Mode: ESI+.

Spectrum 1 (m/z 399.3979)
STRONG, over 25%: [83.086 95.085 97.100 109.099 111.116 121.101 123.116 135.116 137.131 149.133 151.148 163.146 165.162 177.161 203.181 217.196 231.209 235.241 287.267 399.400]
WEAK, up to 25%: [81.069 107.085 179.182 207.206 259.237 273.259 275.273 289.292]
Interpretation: Small ions: 151.148 C11H19+, 135.116 C10H15+, 123.116 C9H15+, 121.101 C9H13+, 111.116 C8H15+, 107.085 C8H11+, 97.100 C7H13+, 95.085 C7H11+, 81.069 C6H9+. tR 10.0 min.

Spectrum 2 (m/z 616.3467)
STRONG, over 25%: [286.068 [C8H17NO8P+]]
WEAK, up to 25%: [86.059 117.058 127.036 152.069 [C8H10NO2+] 153.071 165.091 [C10H13O2+] 173.017 189.126 [C13H17O+] 207.003 225.018 226.950 243.021 268.058 [C8H15NO7P+] 269.060 287.043 287.078 [C15H13NO5+•] 313.256 401.775 444.257 537.281 [C25H46O10P+] 570.457 571.435 598.330 613.949 614.407 614.510 616.342 [C27H55NO12P+ (precursor)]]
Interpretation: C27H55NO12P+; most likely C27H54NO12P as [M+H]+. No structure assigned. A better scan would help confirm this. (p = 0.74). tR 10.1 min.

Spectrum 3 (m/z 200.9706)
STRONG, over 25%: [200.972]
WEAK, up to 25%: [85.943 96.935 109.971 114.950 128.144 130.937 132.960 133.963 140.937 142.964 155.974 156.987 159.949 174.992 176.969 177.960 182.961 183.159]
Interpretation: Likely inorganic or metal-containing ion. (p = 0.65). tR 10.1 min.

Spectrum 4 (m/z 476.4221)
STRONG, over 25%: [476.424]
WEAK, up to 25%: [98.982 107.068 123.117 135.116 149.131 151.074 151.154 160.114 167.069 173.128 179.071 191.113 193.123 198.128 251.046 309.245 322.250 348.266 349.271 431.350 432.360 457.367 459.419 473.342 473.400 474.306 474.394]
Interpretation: Small ions: 173.128 C8H17N2O2+, 135.116 C10H15+. tR 10.0 min.

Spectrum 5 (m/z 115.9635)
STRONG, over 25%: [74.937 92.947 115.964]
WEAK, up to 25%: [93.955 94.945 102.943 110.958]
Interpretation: Likely inorganic or metal-containing ion. (p = 0.80). tR 10.2 min.

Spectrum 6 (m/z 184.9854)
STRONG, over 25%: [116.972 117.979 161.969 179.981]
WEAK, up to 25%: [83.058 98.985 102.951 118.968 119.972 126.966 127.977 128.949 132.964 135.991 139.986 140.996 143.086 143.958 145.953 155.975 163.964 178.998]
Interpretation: Likely inorganic or metal-containing ion. (p = 0.80). tR 10.2 min.

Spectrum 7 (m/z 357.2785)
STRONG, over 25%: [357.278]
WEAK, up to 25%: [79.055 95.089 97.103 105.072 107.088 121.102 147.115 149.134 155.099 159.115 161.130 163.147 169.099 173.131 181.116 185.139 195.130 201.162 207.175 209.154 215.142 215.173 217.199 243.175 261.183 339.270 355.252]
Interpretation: Composition C24H37O2+; not identified further. tR 9.9 min.

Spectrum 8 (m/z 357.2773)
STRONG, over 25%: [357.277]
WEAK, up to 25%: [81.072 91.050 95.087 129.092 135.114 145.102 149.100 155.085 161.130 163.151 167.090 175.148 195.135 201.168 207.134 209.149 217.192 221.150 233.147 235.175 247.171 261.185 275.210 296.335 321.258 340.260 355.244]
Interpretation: Best ion formula, uncertain: C24H37O2+. tR 9.9 min.

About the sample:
Sample origin: Homo sapiens
Acquired on: maXis
Extract: 90% ethanol
Material: feces (swab extract)
Method: RP C18 LC-MS/MS positive, maXis qTOF
Title: AMG 500 antibiotics 09222016
MassIVE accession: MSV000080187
